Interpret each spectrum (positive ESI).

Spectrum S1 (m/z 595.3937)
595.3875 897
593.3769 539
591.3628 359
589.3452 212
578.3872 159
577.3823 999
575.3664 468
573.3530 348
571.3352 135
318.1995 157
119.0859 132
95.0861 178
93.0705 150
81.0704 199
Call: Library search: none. No formula scored well. Low-mass fragments fit 119.0859 C9H11+, 95.0861 C7H11+, 93.0705 C7H9+, 81.0704 C6H9+. Observed at 5.3 min.

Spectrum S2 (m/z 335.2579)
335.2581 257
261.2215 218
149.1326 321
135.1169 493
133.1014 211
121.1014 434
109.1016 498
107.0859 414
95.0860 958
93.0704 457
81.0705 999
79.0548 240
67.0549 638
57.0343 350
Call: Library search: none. No formula scored well. Low-mass fragments fit 149.1326 C11H17+, 109.1016 C8H13+, 107.0859 C8H11+, 95.0860 C7H11+, 93.0704 C7H9+, 81.0705 C6H9+, 79.0548 C6H7+. Observed at 5.2 min.

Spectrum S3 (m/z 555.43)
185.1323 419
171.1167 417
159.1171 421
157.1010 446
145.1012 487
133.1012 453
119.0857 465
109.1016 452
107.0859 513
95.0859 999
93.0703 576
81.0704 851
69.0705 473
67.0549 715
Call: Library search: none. No formula scored well. Low-mass fragments fit 171.1167 C13H15+, 159.1171 C12H15+, 157.1010 C12H13+, 145.1012 C11H13+, 119.0857 C9H11+, 109.1016 C8H13+, 107.0859 C8H11+, 95.0859 C7H11+, 93.0703 C7H9+, 81.0704 C6H9+. Observed at 5.3 min.

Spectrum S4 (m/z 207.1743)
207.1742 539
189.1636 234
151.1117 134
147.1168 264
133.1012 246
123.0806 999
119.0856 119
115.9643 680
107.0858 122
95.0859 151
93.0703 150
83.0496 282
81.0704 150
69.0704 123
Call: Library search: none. No formula scored well. Low-mass fragments fit 151.1117 C10H15O+, 147.1168 C11H15+, 123.0806 C8H11O+, 119.0856 C9H11+, 107.0858 C8H11+, 95.0859 C7H11+, 93.0703 C7H9+, 83.0496 C5H7O+, 81.0704 C6H9+, 69.0704 C5H9+. Observed at 5.4 min.

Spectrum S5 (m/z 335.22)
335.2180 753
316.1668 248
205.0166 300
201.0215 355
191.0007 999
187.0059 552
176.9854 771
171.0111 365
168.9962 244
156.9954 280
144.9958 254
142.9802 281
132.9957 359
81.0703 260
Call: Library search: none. No formula scored well. Low-mass fragments fit 81.0703 C6H9+. Observed at 5.3 min.

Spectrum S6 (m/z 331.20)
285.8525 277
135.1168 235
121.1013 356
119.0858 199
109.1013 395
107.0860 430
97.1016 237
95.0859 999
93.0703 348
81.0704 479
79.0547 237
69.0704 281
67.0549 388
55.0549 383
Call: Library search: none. No formula scored well. Low-mass fragments fit 119.0858 C9H11+, 109.1013 C8H13+, 107.0860 C8H11+, 97.1016 C7H13+, 95.0859 C7H11+, 93.0703 C7H9+, 81.0704 C6H9+, 79.0547 C6H7+, 69.0704 C5H9+. Observed at 5.2 min.

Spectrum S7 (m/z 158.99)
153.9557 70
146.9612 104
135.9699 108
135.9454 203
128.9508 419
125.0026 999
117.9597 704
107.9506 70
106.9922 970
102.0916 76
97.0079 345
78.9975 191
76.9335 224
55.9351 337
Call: Reads as inorganic or metal-containing ion. Observed at 5.1 min.

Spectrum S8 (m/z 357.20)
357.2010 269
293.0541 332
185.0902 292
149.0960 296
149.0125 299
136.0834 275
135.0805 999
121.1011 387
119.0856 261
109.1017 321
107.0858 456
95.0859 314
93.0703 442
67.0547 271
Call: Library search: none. No formula scored well. Low-mass fragments fit 149.0960 C10H13O+, 135.0805 C9H11O+, 119.0856 C9H11+, 109.1017 C8H13+, 107.0858 C8H11+, 95.0859 C7H11+, 93.0703 C7H9+, 67.0547 C5H7+. Observed at 5.3 min.

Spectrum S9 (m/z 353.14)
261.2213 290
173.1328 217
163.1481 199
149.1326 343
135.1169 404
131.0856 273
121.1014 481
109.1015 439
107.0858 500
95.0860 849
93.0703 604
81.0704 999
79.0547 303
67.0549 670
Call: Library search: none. No formula scored well. Low-mass fragments fit 173.1328 C13H17+, 163.1481 C12H19+, 149.1326 C11H17+, 131.0856 C10H11+, 109.1015 C8H13+, 107.0858 C8H11+, 95.0860 C7H11+, 93.0703 C7H9+, 81.0704 C6H9+, 79.0547 C6H7+. Observed at 5.3 min.

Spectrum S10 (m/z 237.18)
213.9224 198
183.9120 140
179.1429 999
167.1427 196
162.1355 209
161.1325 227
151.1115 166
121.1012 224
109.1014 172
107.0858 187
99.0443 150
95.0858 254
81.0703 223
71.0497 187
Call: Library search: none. No formula scored well. Observed at 5.1 min.

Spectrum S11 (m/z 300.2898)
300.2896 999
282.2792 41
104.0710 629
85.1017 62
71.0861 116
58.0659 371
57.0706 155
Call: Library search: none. No formula scored well. Low-mass fragments fit 104.0710 C4H10NO2+, 85.1017 C6H13+. Observed at 5.3 min.

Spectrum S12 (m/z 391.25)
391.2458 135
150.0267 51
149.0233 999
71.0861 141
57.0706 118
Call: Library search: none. No formula scored well. Low-mass fragments fit 149.0233 C8H5O3+, 71.0861 C5H11+. Possible markers: 149.0233 (phthalate). Observed at 5.4 min.

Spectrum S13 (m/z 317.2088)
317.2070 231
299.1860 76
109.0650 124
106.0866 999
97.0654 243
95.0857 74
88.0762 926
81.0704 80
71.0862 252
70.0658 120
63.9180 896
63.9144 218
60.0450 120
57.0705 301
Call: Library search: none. No formula scored well. Low-mass fragments fit 109.0650 C7H9O+, 106.0866 C4H12NO2+, 97.0654 C6H9O+, 95.0857 C7H11+, 88.0762 C4H10NO+, 81.0704 C6H9+. Observed at 5.3 min.

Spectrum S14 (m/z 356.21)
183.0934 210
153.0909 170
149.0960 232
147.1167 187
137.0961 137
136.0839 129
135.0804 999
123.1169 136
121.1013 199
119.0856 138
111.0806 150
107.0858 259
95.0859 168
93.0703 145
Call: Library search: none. No formula scored well. Low-mass fragments fit 149.0960 C10H13O+, 147.1167 C11H15+, 137.0961 C9H13O+, 135.0804 C9H11O+, 123.1169 C9H15+, 119.0856 C9H11+, 111.0806 C7H11O+, 107.0858 C8H11+, 95.0859 C7H11+, 93.0703 C7H9+. Observed at 5.2 min.

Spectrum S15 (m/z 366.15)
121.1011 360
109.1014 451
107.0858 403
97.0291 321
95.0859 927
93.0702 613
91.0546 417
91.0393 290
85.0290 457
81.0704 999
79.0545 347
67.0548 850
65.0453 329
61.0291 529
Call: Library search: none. No formula scored well. Low-mass fragments fit 109.1014 C8H13+, 107.0858 C8H11+, 95.0859 C7H11+, 93.0702 C7H9+, 91.0546 C7H7+, 91.0393 C3H7O3+, 85.0290 C4H5O2+, 81.0704 C6H9+, 79.0545 C6H7+. Possible markers: 91.0546 (benzyl or tropylium). Observed at 5.3 min.

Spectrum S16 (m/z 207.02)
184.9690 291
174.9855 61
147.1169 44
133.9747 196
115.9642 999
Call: Reads as inorganic or metal-containing ion. Observed at 5.1 min.

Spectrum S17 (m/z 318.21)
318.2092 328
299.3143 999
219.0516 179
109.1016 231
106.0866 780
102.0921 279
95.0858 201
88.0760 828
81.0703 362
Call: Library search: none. No formula scored well. Low-mass fragments fit 109.1016 C8H13+, 106.0866 C4H12NO2+, 95.0858 C7H11+, 88.0760 C4H10NO+, 81.0703 C6H9+. Observed at 5.4 min.

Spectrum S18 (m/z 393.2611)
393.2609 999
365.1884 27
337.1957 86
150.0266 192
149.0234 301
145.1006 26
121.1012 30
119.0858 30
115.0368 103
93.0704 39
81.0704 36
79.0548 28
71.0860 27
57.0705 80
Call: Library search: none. No formula scored well. Low-mass fragments fit 119.0858 C9H11+, 93.0704 C7H9+, 81.0704 C6H9+, 79.0548 C6H7+, 71.0860 C5H11+. Observed at 5.3 min.

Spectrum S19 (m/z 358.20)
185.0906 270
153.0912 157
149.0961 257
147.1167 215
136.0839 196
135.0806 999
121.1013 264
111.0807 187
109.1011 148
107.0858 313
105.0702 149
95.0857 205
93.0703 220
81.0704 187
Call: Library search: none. No formula scored well. Low-mass fragments fit 153.0912 C9H13O2+, 149.0961 C10H13O+, 147.1167 C11H15+, 135.0806 C9H11O+, 111.0807 C7H11O+, 109.1011 C8H13+, 107.0858 C8H11+, 105.0702 C8H9+, 95.0857 C7H11+, 93.0703 C7H9+, 81.0704 C6H9+. Observed at 5.2 min.

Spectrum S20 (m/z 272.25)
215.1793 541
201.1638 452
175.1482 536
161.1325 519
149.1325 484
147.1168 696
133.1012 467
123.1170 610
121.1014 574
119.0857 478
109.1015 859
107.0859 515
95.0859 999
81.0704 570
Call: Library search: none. No formula scored well. Observed at 5.2 min.

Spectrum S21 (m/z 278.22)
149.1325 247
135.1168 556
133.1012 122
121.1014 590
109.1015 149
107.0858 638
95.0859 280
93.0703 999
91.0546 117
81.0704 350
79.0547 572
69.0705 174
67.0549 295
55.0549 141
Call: Tentative composition C18H29O2+. What was isolated is the M+1 isotope of that ion. Observed at 5.4 min.

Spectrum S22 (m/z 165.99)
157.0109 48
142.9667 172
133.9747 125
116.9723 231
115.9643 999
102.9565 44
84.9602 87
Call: Reads as inorganic or metal-containing ion. Observed at 5.2 min.

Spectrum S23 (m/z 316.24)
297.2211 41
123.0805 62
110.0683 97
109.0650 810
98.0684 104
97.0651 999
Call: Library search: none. No formula scored well. Low-mass fragments fit 123.0805 C8H11O+, 109.0650 C7H9O+, 97.0651 C6H9O+. Observed at 5.2 min.

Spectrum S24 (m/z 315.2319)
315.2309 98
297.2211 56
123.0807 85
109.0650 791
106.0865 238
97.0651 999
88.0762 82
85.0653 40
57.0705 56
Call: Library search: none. No formula scored well. Low-mass fragments fit 123.0807 C8H11O+, 109.0650 C7H9O+, 106.0865 C4H12NO2+, 97.0651 C6H9O+, 88.0762 C4H10NO+. Observed at 5.2 min.

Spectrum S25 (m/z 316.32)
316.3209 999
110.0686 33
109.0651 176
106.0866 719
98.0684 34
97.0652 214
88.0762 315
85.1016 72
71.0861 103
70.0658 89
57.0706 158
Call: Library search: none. No formula scored well. Low-mass fragments fit 109.0651 C7H9O+, 106.0866 C4H12NO2+, 97.0652 C6H9O+, 88.0762 C4H10NO+, 85.1016 C6H13+. Observed at 5.2 min.

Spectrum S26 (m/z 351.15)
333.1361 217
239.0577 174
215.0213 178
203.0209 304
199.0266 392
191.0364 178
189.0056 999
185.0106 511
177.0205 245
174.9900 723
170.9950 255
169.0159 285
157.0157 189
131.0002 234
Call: Likely nickel adduct ion: NiC15H33O3S+. Observed at 5.3 min.

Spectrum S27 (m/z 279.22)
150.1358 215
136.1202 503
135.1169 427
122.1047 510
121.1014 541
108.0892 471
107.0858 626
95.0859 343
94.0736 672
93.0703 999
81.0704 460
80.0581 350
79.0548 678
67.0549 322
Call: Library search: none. No formula scored well. Low-mass fragments fit 79.0548 C6H7+. Observed at 5.3 min.

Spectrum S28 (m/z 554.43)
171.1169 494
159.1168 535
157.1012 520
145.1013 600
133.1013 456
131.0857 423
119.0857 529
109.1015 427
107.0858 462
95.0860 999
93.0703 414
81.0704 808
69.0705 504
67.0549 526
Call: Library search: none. No formula scored well. Low-mass fragments fit 171.1169 C13H15+, 159.1168 C12H15+, 157.1012 C12H13+, 145.1013 C11H13+, 131.0857 C10H11+, 119.0857 C9H11+, 109.1015 C8H13+, 107.0858 C8H11+, 95.0860 C7H11+, 93.0703 C7H9+, 81.0704 C6H9+. Observed at 5.3 min.

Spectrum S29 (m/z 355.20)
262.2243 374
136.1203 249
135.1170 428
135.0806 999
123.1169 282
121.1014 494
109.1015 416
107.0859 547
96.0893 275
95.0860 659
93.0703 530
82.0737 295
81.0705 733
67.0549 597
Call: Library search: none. No formula scored well. Low-mass fragments fit 135.0806 C9H11O+, 123.1169 C9H15+, 109.1015 C8H13+, 107.0859 C8H11+, 95.0860 C7H11+, 93.0703 C7H9+, 81.0705 C6H9+. Observed at 5.2 min.

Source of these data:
Species: Euphorbiaceae
Instrument: Q-Exactive Plus
Preparation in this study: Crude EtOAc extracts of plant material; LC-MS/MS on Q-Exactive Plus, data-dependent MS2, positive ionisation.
Method: Q-Exactive Plus, ddMS2, positive mode
Material: plant crude extract
Setting: New Caledonia
Extract: ethyl acetate
Project: New Caledonian Euphorbiaceae part2
